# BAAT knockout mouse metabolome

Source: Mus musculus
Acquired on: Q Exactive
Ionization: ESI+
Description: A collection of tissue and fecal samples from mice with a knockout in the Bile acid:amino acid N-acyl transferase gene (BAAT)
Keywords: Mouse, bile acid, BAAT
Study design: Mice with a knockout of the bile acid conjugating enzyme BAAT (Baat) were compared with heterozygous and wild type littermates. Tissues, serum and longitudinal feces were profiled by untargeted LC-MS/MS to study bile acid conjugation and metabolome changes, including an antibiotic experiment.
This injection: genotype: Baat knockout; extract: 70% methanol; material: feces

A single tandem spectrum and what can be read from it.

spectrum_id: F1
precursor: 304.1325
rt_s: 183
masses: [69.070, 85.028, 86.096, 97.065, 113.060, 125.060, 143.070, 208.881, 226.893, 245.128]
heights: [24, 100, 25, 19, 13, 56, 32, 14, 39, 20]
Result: Fragments with one fitting formula: 143.070 C7H11O3+, 125.060 C7H9O2+, 113.060 C6H9O2+, 97.065 C6H9O+, 86.096 C5H12N+, 85.028 C4H5O2+, 69.070 C5H9+. Possible markers: 86.096 (leucine or isoleucine immonium). Formula: undetermined. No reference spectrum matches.
